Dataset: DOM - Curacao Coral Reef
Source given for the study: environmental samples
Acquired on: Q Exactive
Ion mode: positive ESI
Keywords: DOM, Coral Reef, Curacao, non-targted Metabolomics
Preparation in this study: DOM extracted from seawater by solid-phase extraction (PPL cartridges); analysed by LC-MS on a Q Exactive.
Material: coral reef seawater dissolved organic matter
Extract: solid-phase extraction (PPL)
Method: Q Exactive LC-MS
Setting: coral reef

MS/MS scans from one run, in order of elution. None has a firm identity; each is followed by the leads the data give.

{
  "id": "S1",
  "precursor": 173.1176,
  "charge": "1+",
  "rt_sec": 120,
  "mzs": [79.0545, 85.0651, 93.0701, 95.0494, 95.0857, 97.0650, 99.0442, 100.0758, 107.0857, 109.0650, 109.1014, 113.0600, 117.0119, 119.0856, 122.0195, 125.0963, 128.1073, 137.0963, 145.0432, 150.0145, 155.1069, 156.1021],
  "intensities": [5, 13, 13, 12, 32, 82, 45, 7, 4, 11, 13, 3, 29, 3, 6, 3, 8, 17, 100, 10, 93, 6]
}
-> C9H17O3+; most likely C9H16O3 as [M+H]+. No structure assigned. Confidence 0.93.
Fragment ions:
155.1069 C9H15O2+ (loss of H2O)
137.0963 C9H13O+ (loss of 2 H2O)
109.1014 C8H13+ (loss of CH2O2 + H2O)
109.0650 C7H9O+ (loss of C2H8O2)
107.0857 C8H11+ (loss of CH6O3)
99.0442 C5H7O2+ (loss of C4H10O)
97.0650 C6H9O+ (loss of C3H8O2)
95.0857 C7H11+ (loss of C2H6O3)
95.0494 C6H7O+ (loss of C3H10O2)
93.0701 C7H9+ (loss of C2H8O3)
85.0651 C5H9O+ (loss of C4H8O2)
79.0545 C6H7+ (loss of C3H10O3)

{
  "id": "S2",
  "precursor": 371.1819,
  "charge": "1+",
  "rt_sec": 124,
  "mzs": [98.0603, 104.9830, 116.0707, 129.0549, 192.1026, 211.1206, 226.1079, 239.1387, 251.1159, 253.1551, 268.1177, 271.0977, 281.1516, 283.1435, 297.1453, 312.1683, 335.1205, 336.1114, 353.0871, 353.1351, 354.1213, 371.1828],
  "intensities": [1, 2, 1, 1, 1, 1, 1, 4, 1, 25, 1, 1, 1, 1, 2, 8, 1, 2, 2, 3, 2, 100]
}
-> Neutral losses: C5H8O4 to 239.1387. By mass alone: 98.0603 C5H8NO+. Formula candidates: C17H27N2O7+ (score 0.33, explains 66%). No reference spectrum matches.

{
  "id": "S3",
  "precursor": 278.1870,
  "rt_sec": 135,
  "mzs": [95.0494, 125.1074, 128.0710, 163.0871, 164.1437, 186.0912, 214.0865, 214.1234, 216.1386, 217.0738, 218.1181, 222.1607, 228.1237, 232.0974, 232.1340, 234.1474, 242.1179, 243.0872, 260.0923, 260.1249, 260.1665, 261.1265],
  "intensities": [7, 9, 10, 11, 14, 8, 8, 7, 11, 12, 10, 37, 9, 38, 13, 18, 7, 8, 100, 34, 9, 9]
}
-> By mass alone: 164.1437 C11H18N+, 128.0710 C6H10NO2+, 125.1074 C7H13N2+, 95.0494 C6H7O+. No confident formula. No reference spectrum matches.

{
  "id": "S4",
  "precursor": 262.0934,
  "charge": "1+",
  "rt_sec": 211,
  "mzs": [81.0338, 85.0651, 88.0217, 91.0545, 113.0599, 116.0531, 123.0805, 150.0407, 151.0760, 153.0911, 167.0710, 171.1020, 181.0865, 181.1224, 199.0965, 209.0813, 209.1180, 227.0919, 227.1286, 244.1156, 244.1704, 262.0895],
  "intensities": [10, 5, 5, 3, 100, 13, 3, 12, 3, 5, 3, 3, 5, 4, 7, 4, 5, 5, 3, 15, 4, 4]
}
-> By mass alone: 113.0599 C6H9O2+, 85.0651 C5H9O+, 81.0338 C5H5O+. Formula candidates: C11H20NO2S2+ (score 0.24, explains 56%). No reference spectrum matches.

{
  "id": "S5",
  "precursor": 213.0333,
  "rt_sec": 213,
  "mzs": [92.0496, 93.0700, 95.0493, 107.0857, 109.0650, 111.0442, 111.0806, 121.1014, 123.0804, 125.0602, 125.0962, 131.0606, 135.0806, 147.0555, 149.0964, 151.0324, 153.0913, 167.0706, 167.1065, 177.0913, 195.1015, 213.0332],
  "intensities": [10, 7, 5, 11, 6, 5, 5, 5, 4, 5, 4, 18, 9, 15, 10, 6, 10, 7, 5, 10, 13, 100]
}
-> C8H9N2O3S+; most likely C8H8N2O3S as [M+H]+. No structure assigned.

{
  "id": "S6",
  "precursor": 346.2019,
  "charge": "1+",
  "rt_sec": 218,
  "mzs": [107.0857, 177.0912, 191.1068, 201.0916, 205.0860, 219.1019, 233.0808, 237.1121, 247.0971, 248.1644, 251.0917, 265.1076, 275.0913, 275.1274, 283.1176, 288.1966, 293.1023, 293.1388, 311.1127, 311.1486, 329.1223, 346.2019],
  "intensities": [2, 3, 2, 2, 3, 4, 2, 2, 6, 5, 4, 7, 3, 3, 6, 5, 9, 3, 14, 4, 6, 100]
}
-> Best ion formula, uncertain: C20H28NO4+. This ion alone may not settle the call. Confidence 0.65.
Fragment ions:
346.2019 precursor
288.1966 C18H26NO2+ (loss of C2H2O2)
275.1274 C16H19O4+ (loss of C4H9N)
248.1644 C15H22NO2+ (loss of C5H6O2)
247.0971 C14H15O4+ (loss of C6H13N)
237.1121 C13H17O4+
233.0808 C13H13O4+
219.1019 C13H15O3+
205.0860 C12H13O3+
201.0916 C13H13O2+
191.1068 C12H15O2+
177.0912 C11H13O2+
107.0857 C8H11+

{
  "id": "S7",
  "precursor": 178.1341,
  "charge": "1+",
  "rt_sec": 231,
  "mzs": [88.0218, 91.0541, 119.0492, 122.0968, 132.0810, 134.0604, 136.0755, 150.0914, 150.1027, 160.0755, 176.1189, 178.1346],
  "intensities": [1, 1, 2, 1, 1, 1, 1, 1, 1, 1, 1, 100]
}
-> Best ion formula, uncertain: C10H16N3+. The call may need more than this one scan.

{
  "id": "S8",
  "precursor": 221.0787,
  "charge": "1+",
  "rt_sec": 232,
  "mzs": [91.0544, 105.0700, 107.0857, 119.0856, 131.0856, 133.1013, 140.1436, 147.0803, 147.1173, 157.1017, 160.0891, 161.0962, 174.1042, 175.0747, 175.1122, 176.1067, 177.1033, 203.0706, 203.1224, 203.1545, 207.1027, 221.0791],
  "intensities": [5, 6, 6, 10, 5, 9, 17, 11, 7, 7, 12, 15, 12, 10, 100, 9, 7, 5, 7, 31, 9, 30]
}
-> Ion formula C10H14NaO4+; adduct and structure open. This ion alone may not settle the call.

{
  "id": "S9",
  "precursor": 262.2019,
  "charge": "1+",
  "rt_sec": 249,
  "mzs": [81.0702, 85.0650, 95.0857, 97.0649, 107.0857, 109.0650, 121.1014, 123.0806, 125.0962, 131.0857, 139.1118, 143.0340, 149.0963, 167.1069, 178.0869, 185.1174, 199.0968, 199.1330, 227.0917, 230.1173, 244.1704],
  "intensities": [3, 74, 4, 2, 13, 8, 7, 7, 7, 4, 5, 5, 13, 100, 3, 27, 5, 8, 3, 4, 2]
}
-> C13H28NO4+; most likely C13H24O4 as [M+NH4]+. No structure assigned. Confidence 0.79.
Fragment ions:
199.1330 C11H19O3+ (loss of C2H9NO)
185.1174 C10H17O3+ (loss of C3H11NO)
167.1069 C10H15O2+ (loss of C3H13NO2)
149.0963 C10H13O+
139.1118 C9H15O+
125.0962 C8H13O+
123.0806 C8H11O+
121.1014 C9H13+
109.0650 C7H9O+
107.0857 C8H11+
85.0650 C5H9O+

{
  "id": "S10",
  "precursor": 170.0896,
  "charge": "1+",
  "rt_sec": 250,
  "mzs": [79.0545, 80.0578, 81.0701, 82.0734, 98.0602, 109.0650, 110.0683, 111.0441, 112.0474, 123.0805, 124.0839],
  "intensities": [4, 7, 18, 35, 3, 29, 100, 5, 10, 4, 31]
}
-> Ion formula C9H13O3+; adduct and structure open. What was isolated is the M+1 isotope of that ion.

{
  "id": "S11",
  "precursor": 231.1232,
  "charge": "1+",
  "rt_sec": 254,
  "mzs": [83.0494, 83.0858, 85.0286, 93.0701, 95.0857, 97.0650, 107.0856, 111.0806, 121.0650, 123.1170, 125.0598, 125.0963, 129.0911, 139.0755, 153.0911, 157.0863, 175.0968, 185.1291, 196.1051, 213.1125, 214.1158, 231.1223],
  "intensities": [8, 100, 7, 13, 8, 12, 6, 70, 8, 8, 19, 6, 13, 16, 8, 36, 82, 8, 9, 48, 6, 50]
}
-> Tentatively the lipid MG 8:1;O2 (C11H20O6, [M+H-H2O]+). Confidence 0.72.
Fragment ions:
231.1223 precursor
213.1125 C11H17O4+ (loss of H2O)
175.0968 C8H15O4+ (loss of C3H4O)
157.0863 C8H13O3+ (loss of C3H6O2)
153.0911 C9H13O2+ (loss of C2H6O3)
139.0755 C8H11O2+ (loss of C3H8O3)
129.0911 C7H13O2+
125.0963 C8H13O+
125.0598 C7H9O2+
123.1170 C9H15+
121.0650 C8H9O+
111.0806 C7H11O+
107.0856 C8H11+
97.0650 C6H9O+
95.0857 C7H11+
93.0701 C7H9+
85.0286 C4H5O2+
83.0858 C6H11+
83.0494 C5H7O+

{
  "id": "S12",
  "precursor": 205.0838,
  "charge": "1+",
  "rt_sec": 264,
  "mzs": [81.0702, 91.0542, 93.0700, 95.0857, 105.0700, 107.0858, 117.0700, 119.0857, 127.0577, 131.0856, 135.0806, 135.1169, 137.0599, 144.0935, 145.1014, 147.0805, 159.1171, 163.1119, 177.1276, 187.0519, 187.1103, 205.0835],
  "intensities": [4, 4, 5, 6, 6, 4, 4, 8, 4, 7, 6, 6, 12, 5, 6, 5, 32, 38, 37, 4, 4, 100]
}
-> Ion formula C10H14NaO3+; adduct and structure open. This ion alone may not settle the call.

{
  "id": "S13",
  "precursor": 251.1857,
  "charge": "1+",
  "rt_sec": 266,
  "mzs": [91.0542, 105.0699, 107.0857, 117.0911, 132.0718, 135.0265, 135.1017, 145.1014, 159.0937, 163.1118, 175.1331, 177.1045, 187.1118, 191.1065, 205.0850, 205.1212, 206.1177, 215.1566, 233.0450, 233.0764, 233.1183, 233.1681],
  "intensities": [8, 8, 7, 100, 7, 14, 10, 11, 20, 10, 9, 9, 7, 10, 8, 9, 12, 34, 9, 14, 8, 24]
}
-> Best ion formula, uncertain: C12H27O5+.

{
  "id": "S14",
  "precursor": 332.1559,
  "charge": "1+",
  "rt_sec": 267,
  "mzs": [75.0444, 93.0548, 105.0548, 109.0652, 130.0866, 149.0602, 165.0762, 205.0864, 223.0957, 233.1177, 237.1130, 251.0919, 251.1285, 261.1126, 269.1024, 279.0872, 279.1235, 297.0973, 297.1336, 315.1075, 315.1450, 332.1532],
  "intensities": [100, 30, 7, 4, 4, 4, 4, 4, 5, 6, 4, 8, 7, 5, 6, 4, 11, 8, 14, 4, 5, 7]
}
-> C11H26NO10+; most likely C11H22O10 as [M+NH4]+. No structure assigned. Confidence 0.74.
Fragment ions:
332.1532 precursor
149.0602 C9H9O2+
105.0548 C4H9O3+
93.0548 C3H9O3+
75.0444 C3H7O2+

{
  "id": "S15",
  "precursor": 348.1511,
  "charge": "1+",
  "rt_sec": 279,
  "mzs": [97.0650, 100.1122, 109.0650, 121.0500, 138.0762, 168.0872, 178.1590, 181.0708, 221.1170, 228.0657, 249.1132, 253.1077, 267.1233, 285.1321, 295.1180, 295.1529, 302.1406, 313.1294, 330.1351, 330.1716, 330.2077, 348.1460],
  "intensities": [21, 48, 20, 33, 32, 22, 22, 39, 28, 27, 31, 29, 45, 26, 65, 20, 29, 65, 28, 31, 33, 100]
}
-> Neutral losses: C6H12O6 to 168.0872. By mass alone: 121.0500 C4H9O4+, 109.0650 C7H9O+, 100.1122 C6H14N+, 97.0650 C6H9O+. No confident formula. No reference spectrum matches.

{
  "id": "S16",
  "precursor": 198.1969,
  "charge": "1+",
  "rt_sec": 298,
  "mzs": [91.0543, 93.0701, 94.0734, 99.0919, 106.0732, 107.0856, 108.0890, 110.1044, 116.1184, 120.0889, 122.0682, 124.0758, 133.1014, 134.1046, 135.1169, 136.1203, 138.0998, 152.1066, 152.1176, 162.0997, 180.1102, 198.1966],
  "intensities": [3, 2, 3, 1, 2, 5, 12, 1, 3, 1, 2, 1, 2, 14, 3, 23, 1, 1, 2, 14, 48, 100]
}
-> By mass alone: 116.1184 C5H14N3+. No confident formula. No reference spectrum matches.

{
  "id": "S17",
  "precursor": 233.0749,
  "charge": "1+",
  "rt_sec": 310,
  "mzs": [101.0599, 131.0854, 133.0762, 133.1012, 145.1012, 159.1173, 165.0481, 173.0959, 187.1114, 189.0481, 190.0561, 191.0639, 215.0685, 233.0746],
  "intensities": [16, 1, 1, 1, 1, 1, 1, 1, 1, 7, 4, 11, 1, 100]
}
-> Neutral losses: C2H2O to 191.0639. By mass alone: 145.1012 C11H13+, 133.1012 C10H13+, 133.0762 C8H9N2+. Formula candidates: C6H14N2NaO6+ (score 0.08, explains 60%). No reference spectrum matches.

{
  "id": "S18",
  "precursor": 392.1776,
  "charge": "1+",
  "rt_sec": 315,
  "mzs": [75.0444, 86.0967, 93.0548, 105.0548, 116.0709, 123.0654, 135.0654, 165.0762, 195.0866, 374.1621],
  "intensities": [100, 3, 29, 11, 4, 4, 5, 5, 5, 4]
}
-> Best ion formula, uncertain: C13H30NO12+. Confidence 0.55.
Chance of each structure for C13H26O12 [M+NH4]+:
COCOCOCOCOCOCOCOCOCOCOC(C)=O 0.22
not listed 0.78
Fragment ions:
195.0866 C7H15O6+
165.0762 C6H13O5+
135.0654 C5H11O4+
123.0654 C4H11O4+
105.0548 C4H9O3+
93.0548 C3H9O3+
75.0444 C3H7O2+

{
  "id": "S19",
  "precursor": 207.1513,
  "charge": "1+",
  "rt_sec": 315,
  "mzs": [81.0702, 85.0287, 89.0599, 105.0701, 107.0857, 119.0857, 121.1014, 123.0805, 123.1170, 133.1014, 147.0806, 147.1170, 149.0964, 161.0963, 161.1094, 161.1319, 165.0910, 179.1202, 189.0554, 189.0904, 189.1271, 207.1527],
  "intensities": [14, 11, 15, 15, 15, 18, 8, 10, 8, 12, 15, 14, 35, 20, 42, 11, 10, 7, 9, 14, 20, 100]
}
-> Neutral losses: C2H4 to 179.1202, C2H6O to 161.1094. By mass alone: 149.0964 C10H13O+, 147.1170 C11H15+, 133.1014 C10H13+, 123.1170 C9H15+, 123.0805 C8H11O+, 121.1014 C9H13+, 119.0857 C9H11+, 107.0857 C8H11+, 105.0701 C8H9+, 81.0702 C6H9+. No confident formula. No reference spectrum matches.

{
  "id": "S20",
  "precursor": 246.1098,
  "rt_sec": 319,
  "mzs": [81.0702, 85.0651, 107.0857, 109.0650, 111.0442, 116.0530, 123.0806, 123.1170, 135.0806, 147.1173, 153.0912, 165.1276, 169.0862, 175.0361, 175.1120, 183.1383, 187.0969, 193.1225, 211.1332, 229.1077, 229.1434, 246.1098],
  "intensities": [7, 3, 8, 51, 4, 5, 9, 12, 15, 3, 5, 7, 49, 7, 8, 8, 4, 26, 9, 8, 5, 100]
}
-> By mass alone: 169.0862 C9H13O3+, 165.1276 C11H17O+, 153.0912 C9H13O2+, 147.1173 C11H15+, 135.0806 C9H11O+, 123.1170 C9H15+, 123.0806 C8H11O+, 111.0442 C6H7O2+, 109.0650 C7H9O+, 107.0857 C8H11+, 85.0651 C5H9O+, 81.0702 C6H9+. No confident formula. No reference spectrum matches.

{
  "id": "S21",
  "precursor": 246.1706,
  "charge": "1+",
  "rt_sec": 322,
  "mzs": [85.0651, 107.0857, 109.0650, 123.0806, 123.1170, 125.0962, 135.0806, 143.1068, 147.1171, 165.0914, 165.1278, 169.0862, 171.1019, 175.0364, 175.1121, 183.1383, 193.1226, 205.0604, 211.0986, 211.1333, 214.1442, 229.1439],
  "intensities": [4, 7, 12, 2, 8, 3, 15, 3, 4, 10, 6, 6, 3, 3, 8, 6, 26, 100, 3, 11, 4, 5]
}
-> C12H24NO4+; most likely C12H20O4 as [M+NH4]+. No structure assigned.

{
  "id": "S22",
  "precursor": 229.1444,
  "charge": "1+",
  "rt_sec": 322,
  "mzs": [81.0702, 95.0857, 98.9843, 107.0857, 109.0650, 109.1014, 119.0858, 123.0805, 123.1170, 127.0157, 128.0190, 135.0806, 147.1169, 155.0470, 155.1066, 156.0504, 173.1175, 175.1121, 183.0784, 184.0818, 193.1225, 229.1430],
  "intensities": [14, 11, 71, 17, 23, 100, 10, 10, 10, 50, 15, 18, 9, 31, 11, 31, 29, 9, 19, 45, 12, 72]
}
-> Ion formula C12H21O4+; adduct and structure open. May be an in-source fragment.
